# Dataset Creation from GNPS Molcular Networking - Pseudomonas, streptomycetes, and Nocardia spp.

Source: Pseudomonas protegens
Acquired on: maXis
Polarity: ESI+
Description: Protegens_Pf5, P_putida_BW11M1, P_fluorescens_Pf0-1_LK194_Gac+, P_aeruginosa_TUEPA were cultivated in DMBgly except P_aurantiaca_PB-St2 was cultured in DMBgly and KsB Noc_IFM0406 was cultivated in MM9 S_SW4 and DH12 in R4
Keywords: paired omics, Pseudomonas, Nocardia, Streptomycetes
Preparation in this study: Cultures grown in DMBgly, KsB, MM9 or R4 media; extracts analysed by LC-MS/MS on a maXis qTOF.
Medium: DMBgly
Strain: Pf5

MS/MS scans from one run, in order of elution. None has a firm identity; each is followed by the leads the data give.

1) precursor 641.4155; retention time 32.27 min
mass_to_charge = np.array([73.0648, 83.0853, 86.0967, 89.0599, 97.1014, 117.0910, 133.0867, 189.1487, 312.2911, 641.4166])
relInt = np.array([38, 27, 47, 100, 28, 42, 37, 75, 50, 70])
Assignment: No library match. Formula: undetermined. Low-mass fragments fit 133.0867 C6H13O3+, 117.0910 C6H13O2+, 97.1014 C7H13+, 89.0599 C4H9O2+, 86.0967 C5H12N+, 83.0853 C6H11+, 73.0648 C4H9O+.

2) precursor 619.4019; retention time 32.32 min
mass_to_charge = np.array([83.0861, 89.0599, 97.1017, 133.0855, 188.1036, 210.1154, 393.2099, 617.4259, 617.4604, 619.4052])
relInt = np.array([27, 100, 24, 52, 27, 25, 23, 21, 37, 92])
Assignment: Tentative composition C30H60NaO11+. Confidence 0.61.
Annotated peaks: 83.0861 C6H11+; 89.0599 C4H9O2+; 97.1017 C7H13+; 133.0855 C6H13O3+; 393.2099 C16H34NaO9+; 619.4052 C30H60NaO11+ (precursor)

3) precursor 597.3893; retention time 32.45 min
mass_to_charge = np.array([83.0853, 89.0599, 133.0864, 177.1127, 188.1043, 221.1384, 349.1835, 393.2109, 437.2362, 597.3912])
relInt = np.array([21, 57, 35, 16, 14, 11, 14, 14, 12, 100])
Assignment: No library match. Formula: undetermined. Low-mass fragments fit 133.0864 C6H13O3+, 89.0599 C4H9O2+, 83.0853 C6H11+.

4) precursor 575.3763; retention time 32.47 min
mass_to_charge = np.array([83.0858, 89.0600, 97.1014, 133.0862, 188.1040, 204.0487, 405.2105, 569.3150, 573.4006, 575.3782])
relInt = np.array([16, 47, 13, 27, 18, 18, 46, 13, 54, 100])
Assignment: Ion C28H56NaO10+, likely [M+Na]+ of C28H56O10; structure open. This scan alone may not settle the call. Confidence 0.86.
Annotated peaks: 83.0858 C6H11+; 89.0600 C4H9O2+; 97.1014 C7H13+; 133.0862 C6H13O3+; 405.2105 C17H34NaO9+; 575.3782 C28H56NaO10+ (precursor)

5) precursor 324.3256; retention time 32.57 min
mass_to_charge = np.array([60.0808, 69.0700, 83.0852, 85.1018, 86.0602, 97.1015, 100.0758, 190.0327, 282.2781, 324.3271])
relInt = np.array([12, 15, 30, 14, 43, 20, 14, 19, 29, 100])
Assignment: Tentatively the lipid FA 16:1 amide of isoamylamine (C21H41NO, [M+H]+). Confidence 0.70.
Annotated peaks: 60.0808 C3H10N+; 69.0700 C5H9+; 83.0852 C6H11+; 85.1018 C6H13+; 86.0602 C4H8NO+; 97.1015 C7H13+; 100.0758 C5H10NO+; 324.3271 C21H42NO+ (precursor)

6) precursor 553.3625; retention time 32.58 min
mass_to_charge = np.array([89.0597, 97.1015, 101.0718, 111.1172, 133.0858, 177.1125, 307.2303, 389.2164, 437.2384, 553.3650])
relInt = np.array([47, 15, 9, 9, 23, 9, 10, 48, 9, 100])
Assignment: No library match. Formula: undetermined. Low-mass fragments fit 111.1172 C8H15+, 101.0718 C4H9N2O+, 97.1015 C7H13+, 89.0597 C4H9O2+.

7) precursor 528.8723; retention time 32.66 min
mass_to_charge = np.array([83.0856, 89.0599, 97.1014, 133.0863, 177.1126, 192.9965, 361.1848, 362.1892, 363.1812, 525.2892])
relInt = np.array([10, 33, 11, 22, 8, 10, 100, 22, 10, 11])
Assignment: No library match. Formula: undetermined. Low-mass fragments fit 133.0863 C6H13O3+, 97.1014 C7H13+, 89.0599 C4H9O2+, 83.0856 C6H11+.

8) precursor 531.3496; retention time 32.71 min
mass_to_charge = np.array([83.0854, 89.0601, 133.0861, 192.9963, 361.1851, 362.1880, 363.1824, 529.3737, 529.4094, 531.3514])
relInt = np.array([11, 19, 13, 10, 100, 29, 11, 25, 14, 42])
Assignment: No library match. Formula: undetermined. Low-mass fragments fit 133.0861 C6H13O3+, 89.0601 C4H9O2+, 83.0854 C6H11+.
